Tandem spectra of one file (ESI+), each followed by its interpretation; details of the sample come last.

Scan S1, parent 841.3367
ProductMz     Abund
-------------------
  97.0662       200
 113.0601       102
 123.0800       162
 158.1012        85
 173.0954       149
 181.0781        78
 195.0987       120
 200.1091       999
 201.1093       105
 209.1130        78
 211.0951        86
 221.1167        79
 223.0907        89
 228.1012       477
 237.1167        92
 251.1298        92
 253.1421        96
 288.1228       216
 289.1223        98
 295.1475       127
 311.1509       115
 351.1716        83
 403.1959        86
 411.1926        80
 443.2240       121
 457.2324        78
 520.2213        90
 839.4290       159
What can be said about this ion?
Small ions: 97.0662 C6H9O+. Elutes at 282 s.

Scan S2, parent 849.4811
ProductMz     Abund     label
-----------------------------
  69.0700        61   C5H9+
  87.0816       104 C5H11O+
  99.0446        74 C5H7O2+
 101.0600        50 C5H9O2+
 111.0441       103 C6H7O2+
 123.0415       127
 123.0787        55
 165.0761        78 C6H13O5+
 173.1547       999 C10H21O2+
 174.1574       138
 181.0834        53
 184.0747        97
 225.1089        62
 229.1434       732 C12H21O4+
 230.1503        54
 255.1214        55
 261.1319       163
 279.1442       120 C12H23O7+
 300.2903        54
 343.2146       103 C18H31O6+
 375.2012       178 C18H31O8+
 393.2111       185 C18H33O9+
 415.2001        47 C20H31O9+
 459.2219        54
 471.2560        62
 489.2655       118
 507.2748        51
 603.3420        86 C30H51O12+
Identity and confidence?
Best ion formula, uncertain: C42H73O17+. Another ion of the same compound would help confirm this. (p = 0.61). Elutes at 341 s.

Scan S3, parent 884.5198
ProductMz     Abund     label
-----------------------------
  87.0805       180 C5H11O+
 111.0440        83 C6H7O2+
 129.0559        61 C6H9O3+
 147.0659        94 C6H11O4+
 165.0775        91 C6H13O5+
 173.1542       999 C10H21O2+
 174.1570       131
 225.1130        65 C12H17O4+
 229.1438       663 C12H21O4+
 230.1476       103
 261.1342       126 C12H21O6+
 279.1435       168 C12H23O7+
 343.2127       137 C18H31O6+
 375.2008       162 C18H31O8+
 393.2142       280 C18H33O9+
 394.2137        48
 453.2251       144 C34H29O+
 453.7298        82
 471.2575        48
 489.2697       207 C24H41O10+
 490.2738        47
 507.2810       131 C24H43O11+
 529.2623       228
 603.3383       164 C30H51O12+
 604.3376        52 C29H50NO12+
 717.4040       152
 718.4124        68
 831.4725       100 C42H71O16+
Annotation?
Tentatively CCC(C)C(O)C(=O)OC(C(=O)OC(C(=O)OCC(O)C(O)C(O)C(O)COC(=O)C(OC(=O)C(OC(=O)C(O)C(C)CC)C(C)CC)C(C)CC)C(C)CC)C(C)CC or a related isomer (C42H74O18, [M+NH4]+). Likely class: Peptidomimetics. (p = 0.52). Elutes at 342 s.
Ranked candidates for C42H74O18 [M+NH4]+: CCC(C)C(O)C(=O)OC(C(=O)OC(C(=O)OCC(O)C(O)C(O)C(O)COC(=O)C(OC(=O)C(OC(=O)C(O)C(C)CC)C(C)CC)C(C)CC)C(C)CC)C(C)CC: 15% | CCC(C)C(O)C(=O)OC(C(=O)OC(C(=O)OC(C(=O)OC(C(=O)OC(C(=O)OCC(O)C(O)C(O)C(O)CO)C(C)CC)C(C)CC)C(C)CC)C(C)CC)C(C)CC (in silico): 5% | not listed: 80%

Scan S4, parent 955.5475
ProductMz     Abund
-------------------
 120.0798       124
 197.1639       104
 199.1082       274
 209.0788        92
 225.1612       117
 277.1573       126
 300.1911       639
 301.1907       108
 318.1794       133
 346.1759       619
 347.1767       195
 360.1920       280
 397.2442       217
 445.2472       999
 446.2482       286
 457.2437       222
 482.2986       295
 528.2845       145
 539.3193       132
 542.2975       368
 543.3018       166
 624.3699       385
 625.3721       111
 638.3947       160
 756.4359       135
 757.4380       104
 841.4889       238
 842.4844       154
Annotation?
Unassigned. Elutes at 310 s.

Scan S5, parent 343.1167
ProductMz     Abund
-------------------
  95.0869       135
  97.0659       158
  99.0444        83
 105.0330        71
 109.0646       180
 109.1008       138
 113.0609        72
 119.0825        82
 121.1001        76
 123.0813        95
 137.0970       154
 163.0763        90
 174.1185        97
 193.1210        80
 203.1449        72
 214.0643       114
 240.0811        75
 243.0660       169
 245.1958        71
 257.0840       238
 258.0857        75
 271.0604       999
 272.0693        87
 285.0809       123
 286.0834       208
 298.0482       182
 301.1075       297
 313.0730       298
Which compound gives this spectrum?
Best ion formula, uncertain: C17H20NaO6+. A better scan would help confirm this. Elutes at 241 s.

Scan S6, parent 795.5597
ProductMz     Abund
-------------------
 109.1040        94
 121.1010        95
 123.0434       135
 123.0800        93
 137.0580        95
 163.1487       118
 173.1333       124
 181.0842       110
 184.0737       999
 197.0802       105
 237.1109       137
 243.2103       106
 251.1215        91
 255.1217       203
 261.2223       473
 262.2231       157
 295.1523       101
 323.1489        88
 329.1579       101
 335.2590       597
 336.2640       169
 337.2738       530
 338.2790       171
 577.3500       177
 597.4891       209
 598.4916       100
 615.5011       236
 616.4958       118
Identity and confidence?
Losses from the precursor: C6H12O6 to 615.5011. Small ions: 173.1333 C13H17+, 163.1487 C12H19+. Elutes at 402 s.

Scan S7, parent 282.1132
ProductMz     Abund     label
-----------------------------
  91.0550       648   C7H7+
  92.0589       105
  97.0654       149  C6H9O+
 107.0523        56
 118.0652       877  C8H8N+
 119.0675        68
 119.0860        57  C9H11+
 120.0814       999 C8H10N+
 121.0633        61
 121.0876        92
 123.0803        96
 131.0483        91
 131.0856        52 C10H11+
 133.0517       110 C8H7NO+•
 135.0782        77
 135.1179        46
 137.0623        60
 137.0952       167
 145.0993        74
 149.0996        51
 159.0545        57
 161.0921        46
 161.1331        49
 166.0851        45
 175.1142        72
 179.1088        51
 209.1114        45
 254.0891        46
Best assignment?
Best ion formula, uncertain: C17H16NO3+. (p = 0.57). Elutes at 225 s.

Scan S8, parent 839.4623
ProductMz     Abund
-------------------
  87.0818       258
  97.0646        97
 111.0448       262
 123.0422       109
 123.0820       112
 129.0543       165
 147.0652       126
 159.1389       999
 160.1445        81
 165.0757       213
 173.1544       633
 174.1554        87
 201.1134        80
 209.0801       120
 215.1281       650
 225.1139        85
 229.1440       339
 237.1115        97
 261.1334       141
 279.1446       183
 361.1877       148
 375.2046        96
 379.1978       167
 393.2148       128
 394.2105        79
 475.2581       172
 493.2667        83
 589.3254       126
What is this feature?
Small ions: 87.0818 C5H11O+. Elutes at 326 s.

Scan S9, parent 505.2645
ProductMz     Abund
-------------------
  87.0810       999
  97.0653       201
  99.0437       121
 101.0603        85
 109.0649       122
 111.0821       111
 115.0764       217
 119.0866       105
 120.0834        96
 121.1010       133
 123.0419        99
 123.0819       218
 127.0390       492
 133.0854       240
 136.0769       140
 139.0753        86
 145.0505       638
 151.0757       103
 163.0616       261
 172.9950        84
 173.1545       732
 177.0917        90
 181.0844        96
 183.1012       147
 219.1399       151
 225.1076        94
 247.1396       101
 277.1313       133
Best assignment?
Small ions: 136.0769 C8H10NO+, 119.0866 C9H11+, 115.0764 C6H11O2+, 111.0821 C7H11O+. Elutes at 251 s.

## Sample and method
Source: Subramaniula flavipila
Acquired on: impact HD
Study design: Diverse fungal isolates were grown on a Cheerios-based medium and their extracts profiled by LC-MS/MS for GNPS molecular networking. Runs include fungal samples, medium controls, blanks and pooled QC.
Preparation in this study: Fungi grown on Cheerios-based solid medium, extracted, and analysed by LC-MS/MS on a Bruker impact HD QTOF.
Material: fungal culture extract
Medium: Cheerios-based medium
Data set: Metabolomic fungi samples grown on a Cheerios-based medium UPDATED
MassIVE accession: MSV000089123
